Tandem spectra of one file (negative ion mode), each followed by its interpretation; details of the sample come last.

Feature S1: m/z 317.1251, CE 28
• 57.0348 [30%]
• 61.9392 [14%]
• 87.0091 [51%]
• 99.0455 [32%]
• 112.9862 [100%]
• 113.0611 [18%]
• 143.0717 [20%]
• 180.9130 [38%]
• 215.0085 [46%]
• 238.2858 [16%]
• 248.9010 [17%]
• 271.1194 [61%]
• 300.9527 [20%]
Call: Best ion formula, uncertain: C14H21O8-. This spectrum alone may not be enough to confirm it. The spectrum may be mixed. Eluted at 13.5 min.

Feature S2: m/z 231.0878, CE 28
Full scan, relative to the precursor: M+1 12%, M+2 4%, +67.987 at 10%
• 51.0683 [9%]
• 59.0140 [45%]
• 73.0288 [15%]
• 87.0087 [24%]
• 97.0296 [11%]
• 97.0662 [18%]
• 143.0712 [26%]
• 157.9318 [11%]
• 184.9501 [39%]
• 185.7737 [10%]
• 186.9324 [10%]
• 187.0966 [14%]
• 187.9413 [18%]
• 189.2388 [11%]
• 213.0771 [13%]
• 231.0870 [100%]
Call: The ion is C10H15O6-. This scan alone may not settle the call. Eluted at 13.5 min.
Assigned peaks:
m/z 231.0870 C10H15O6- precursor
m/z 213.0771 C10H13O5- loss of H2O
m/z 143.0712 C7H11O3- loss of C3H4O3
m/z 97.0662 C6H9O-
m/z 97.0296 C5H5O2-
m/z 87.0087 C3H3O3-
m/z 73.0288 C3H5O2-
m/z 59.0140 C2H3O2-

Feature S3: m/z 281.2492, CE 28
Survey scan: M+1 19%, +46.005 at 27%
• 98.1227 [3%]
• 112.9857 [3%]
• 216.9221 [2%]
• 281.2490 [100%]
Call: The ion is C18H33O2-. Eluted at 13.5 min.

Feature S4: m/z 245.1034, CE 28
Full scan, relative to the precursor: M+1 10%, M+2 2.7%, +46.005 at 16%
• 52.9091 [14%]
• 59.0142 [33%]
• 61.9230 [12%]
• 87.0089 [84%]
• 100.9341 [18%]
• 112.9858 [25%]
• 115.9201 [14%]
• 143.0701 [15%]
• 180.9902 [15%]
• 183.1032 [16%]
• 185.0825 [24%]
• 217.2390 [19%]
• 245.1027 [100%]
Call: The ion is C11H17O6-. This scan alone may not settle the call. Eluted at 13.5 min.
Assigned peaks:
m/z 245.1027 C11H17O6- precursor
m/z 185.0825 C9H13O4- loss of C2H4O2
m/z 183.1032 C10H15O3- loss of CH2O3
m/z 87.0089 C3H3O3-
m/z 59.0142 C2H3O2-

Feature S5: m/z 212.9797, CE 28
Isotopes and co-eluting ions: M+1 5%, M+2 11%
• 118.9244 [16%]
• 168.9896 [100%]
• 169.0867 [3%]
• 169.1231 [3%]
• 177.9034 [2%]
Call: [M-H]- of C4HF7O2; best candidate, uncertain: PFBA, O=C(O)C(F)(F)C(F)(F)C(F)(F)F. Class: Alkyl halides. Eluted at 13.5 min.
Assigned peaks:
m/z 168.9896 C3F7- loss of CO2
Possible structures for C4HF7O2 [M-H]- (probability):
PFBA, O=C(O)C(F)(F)C(F)(F)C(F)(F)F: 0.57
not listed: 0.43

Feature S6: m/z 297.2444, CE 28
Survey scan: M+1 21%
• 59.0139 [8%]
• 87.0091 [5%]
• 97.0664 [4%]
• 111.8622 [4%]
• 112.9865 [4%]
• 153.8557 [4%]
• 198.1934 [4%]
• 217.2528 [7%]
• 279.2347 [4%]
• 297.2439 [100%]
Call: The ion is C18H33O3-. This scan alone may not settle the call. Eluted at 13.1 min.

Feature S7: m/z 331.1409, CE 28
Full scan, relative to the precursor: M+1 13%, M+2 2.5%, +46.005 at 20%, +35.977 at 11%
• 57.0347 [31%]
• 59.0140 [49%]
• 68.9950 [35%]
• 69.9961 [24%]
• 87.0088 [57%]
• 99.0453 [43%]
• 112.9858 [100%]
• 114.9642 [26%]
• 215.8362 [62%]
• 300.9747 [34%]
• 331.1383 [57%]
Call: Best ion formula, uncertain: C15H23O8-. This scan alone may not settle the call. Eluted at 13.1 min.

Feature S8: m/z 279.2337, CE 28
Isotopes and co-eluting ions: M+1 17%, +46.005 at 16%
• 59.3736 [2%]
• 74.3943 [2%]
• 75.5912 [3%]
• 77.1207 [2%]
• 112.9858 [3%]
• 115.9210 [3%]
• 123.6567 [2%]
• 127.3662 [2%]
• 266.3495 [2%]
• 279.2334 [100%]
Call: Best ion formula, uncertain: C18H31O2-. This scan alone may not settle the call. Eluted at 13.1 min.

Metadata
Organism or sample type: Mus musculus
Acquired on: Thermo Q Exactive HF hybrid Orbitrap
Material: liver
Medium: standard chow diet
Data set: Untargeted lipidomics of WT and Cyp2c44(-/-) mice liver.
